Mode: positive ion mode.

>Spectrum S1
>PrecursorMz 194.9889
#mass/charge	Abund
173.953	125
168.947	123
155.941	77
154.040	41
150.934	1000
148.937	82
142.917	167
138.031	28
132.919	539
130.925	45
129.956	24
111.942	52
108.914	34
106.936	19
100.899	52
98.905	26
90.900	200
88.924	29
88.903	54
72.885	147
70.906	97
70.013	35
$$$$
Likely inorganic or metal-containing ion. Eluted at 5 s.

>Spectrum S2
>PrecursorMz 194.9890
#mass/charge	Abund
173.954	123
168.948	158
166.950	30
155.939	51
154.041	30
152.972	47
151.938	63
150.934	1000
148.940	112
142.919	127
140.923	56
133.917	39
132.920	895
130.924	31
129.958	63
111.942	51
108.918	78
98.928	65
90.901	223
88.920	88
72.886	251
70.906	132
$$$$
Likely inorganic or metal-containing ion. Eluted at 7 s.

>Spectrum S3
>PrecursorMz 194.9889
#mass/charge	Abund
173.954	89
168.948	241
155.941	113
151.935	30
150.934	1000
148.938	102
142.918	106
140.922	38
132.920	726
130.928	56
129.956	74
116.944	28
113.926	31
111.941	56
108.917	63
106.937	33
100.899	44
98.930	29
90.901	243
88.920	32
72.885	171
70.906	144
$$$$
Likely inorganic or metal-containing ion. Eluted at 9 s.

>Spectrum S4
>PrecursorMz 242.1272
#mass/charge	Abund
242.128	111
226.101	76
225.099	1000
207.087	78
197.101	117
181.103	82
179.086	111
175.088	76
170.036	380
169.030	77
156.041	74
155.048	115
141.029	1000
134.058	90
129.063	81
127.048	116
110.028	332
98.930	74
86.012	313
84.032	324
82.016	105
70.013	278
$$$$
Precursor loses NH3 to 225.099. Eluted at 21 s.

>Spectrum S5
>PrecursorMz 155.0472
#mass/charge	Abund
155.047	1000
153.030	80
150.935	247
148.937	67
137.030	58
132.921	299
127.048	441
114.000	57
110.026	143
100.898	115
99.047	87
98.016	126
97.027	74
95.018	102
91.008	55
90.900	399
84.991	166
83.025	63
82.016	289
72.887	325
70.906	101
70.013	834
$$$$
Precursor loses CH3NO to 110.026. Fragments with one fitting formula: 83.025 C3H3N2O+. Eluted at 30 s.

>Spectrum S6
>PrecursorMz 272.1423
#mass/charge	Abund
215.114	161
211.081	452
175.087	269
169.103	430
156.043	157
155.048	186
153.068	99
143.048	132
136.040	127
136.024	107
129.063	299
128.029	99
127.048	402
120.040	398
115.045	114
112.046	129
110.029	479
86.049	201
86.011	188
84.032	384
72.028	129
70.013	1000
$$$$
Unknown. Eluted at 39 s.

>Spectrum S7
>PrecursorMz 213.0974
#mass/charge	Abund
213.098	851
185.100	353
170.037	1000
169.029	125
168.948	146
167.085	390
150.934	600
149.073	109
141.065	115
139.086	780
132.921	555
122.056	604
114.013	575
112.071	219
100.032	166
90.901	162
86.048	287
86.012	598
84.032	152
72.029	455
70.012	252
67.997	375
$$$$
Not annotated. Eluted at 55 s.

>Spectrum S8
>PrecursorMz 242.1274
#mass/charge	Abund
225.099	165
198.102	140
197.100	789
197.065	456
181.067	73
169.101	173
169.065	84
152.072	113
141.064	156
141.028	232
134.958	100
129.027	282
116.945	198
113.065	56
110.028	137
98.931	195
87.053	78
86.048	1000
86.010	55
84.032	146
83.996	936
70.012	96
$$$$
Precursor loses NH3 to 225.099. Fragments with one fitting formula: 169.101 C13H13+. Eluted at 77 s.

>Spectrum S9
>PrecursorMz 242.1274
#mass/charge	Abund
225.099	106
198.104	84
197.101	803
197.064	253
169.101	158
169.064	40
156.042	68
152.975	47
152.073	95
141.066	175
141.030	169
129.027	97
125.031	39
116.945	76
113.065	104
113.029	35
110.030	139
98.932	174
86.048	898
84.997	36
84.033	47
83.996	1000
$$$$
Precursor loses NH3 to 225.099. Fragments with one fitting formula: 169.101 C13H13+. Eluted at 81 s.

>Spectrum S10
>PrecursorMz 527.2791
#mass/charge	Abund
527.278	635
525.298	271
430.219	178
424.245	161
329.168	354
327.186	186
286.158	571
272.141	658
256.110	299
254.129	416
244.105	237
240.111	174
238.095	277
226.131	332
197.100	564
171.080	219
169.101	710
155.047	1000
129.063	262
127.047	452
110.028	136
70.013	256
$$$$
Fragments with one fitting formula: 169.101 C13H13+. Eluted at 81 s.

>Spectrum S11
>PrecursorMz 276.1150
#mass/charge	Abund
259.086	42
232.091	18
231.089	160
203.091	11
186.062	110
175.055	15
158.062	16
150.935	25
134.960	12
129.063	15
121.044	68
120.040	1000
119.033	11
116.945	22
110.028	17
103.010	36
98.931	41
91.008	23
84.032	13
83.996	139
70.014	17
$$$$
No confident match or formula. Eluted at 84 s.

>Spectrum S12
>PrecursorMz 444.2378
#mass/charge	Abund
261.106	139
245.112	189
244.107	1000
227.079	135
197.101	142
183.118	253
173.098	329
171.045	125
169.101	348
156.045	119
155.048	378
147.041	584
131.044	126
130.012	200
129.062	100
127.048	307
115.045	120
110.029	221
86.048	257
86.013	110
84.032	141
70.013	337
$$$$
Fragments with one fitting formula: 169.101 C13H13+. Eluted at 104 s.

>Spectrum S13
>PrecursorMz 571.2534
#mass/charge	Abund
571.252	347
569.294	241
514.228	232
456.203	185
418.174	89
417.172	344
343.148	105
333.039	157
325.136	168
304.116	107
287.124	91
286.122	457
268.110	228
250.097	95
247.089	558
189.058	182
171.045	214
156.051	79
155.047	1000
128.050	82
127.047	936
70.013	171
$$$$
Not annotated. Eluted at 111 s.

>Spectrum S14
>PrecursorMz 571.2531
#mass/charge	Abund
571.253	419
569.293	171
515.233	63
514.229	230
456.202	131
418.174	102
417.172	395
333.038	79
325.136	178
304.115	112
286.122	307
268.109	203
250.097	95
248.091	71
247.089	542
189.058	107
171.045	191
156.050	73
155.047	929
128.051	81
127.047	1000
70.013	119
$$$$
Unknown. Eluted at 115 s.

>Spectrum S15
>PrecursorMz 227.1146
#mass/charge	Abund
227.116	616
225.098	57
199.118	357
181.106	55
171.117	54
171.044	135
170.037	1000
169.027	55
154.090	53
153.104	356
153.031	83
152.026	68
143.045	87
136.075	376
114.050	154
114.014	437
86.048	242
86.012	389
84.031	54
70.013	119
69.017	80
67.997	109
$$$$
Precursor loses CO to 199.118. Eluted at 122 s.

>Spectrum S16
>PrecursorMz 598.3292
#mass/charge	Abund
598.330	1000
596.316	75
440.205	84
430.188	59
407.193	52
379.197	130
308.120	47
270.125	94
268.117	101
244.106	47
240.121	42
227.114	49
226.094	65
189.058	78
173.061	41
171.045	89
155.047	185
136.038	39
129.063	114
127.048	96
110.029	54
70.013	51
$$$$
No confident match or formula. Eluted at 136 s.

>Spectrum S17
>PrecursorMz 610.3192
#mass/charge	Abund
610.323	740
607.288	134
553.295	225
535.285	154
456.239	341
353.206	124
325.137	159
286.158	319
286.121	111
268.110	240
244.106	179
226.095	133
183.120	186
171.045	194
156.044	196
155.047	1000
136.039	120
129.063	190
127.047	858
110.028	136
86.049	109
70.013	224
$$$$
Precursor loses C2H5NO2 to 535.285. Eluted at 148 s.

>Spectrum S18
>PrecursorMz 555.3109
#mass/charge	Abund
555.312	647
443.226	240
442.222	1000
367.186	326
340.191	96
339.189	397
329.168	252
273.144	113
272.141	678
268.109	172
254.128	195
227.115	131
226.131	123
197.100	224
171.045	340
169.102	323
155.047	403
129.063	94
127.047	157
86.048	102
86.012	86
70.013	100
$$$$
Fragments with one fitting formula: 169.102 C13H13+. Eluted at 151 s.

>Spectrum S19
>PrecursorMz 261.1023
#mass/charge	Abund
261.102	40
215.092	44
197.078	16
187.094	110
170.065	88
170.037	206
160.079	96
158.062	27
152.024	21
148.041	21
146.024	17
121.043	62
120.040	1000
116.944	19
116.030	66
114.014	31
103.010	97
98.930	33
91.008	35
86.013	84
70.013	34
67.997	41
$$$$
Precursor loses C3H9NO2 to 170.037. Formula candidates: C9H17N4O3S+, score 0.10. Eluted at 151 s.

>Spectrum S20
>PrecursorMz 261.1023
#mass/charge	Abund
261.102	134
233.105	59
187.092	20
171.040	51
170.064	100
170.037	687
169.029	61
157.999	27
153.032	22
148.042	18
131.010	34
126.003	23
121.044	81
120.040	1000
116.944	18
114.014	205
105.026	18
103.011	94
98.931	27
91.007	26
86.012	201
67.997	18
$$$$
Precursor loses C3H9NO2 to 170.037. Formula candidates: C9H17N4O3S+, score 0.11. Eluted at 156 s.

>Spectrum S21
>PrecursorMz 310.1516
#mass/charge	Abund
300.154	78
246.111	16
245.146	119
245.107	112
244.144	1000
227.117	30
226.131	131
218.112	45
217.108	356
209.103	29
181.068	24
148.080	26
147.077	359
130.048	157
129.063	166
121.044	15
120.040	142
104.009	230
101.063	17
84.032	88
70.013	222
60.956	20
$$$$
Unknown. Eluted at 159 s.

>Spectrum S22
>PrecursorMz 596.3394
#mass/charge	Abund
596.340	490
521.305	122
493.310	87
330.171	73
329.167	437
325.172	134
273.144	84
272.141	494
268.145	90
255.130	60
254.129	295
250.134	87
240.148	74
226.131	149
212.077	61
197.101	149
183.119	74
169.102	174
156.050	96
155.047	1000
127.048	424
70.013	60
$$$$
Precursor loses C2H5NO2 to 521.305. Fragments with one fitting formula: 169.102 C13H13+. Eluted at 164 s.

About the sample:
Species: Pseudomonas fluorescens
Acquired on: impact HD
Sample metadata: medium: DSMZ medium 1; setting: growth temperature 28 C; strain: DSM 106121; extract: methanol
Study: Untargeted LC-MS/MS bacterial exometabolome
